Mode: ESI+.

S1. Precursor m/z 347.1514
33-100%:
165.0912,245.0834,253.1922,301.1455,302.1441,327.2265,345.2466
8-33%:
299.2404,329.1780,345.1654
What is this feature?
Ranked ion formulas (unconfirmed): C19H24ClN2O2+ (47% of fragment height). Mass differences fit CH2O2 to 301.1455. Fragments with one fitting formula: 165.0912 C10H13O2+. Observed at 4.3 min.

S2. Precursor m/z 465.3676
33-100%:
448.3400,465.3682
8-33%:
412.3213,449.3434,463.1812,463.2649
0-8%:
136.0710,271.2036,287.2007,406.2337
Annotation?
Ion formula C27H49N2O4+; adduct and structure open. Observed at 3.8 min.

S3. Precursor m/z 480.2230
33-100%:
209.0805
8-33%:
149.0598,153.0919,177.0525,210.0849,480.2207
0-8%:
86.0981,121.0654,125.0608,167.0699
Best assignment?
Fragments with one fitting formula: 121.0654 C8H9O+. Observed at 2.7 min.

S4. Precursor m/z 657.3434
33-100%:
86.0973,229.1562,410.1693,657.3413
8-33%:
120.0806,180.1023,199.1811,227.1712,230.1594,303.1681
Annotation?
Fragments with one fitting formula: 120.0806 C8H10N+. Observed at 3.1 min.

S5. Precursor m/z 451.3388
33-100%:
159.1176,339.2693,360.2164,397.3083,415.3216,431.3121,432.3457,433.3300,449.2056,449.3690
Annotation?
Ion formula probably C27H47O5+. This spectrum alone may not be enough to confirm it. Some main peaks are unassigned, so the spectrum may be mixed. Observed at 4.3 min.

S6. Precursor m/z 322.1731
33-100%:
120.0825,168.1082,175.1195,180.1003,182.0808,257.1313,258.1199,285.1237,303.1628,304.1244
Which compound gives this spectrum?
No annotation. Observed at 3.1 min.

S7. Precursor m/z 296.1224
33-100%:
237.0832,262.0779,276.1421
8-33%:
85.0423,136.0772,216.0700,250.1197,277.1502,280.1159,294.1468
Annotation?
Ion formula C13H18N3O5+; adduct and structure open. This scan alone may not settle the call. Some main peaks are unassigned, so the spectrum may be mixed. Observed at 0.9 min.

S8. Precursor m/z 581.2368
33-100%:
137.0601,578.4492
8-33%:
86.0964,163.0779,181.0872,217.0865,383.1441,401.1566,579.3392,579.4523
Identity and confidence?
Fragments with one fitting formula: 137.0601 C8H9O2+, 86.0964 C5H12N+. Observed at 4.0 min.

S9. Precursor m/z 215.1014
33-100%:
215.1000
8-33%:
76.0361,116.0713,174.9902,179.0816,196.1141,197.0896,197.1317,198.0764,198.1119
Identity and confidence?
Mass differences fit 2 H2O to 179.0816. Observed at 0.8 min.

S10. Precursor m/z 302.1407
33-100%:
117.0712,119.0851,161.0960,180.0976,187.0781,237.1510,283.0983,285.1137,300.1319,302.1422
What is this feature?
Mass differences fit NH3 to 285.1137. Fragments with one fitting formula: 119.0851 C9H11+. Observed at 2.9 min.

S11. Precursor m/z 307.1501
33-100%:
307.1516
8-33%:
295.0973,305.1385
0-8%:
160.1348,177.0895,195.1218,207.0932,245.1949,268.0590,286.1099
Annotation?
Ion formula probably C15H24NaO5+. This ion alone may not settle the call. Observed at 3.9 min.

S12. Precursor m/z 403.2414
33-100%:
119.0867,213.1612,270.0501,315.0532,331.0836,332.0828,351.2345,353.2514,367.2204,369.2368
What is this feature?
Mass differences fit 2 H2O to 367.2204. Observed at 4.1 min.

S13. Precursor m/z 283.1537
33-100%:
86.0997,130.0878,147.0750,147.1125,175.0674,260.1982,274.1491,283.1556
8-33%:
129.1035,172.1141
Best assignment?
Fragments with one fitting formula: 147.1125 C6H15N2O2+. Observed at 1.8 min.

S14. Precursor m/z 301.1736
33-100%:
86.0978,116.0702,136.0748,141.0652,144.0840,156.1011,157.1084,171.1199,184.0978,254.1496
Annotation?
Fragments with one fitting formula: 141.0652 C6H9N2O2+, 116.0702 C5H10NO2+. Observed at 2.3 min.

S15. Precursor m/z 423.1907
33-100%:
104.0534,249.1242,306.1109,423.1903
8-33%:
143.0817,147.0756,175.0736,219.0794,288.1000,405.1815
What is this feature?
Mass differences fit H2O to 405.1815. Fragments with one fitting formula: 147.0756 C5H11N2O3+, 143.0817 C6H11N2O2+. Observed at 1.9 min.

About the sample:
Organism: Mus musculus
MS platform: maXis
Run details: treatment: high-fat diet; health: NASH driven HCC, TGFbRflox/flox; time: 5 months; extract: ethanol-water (9:1); material: feces; antibiotics: none; method: reverse phase C18, ESI positive, maXis Impact HD; strain: FVB
Data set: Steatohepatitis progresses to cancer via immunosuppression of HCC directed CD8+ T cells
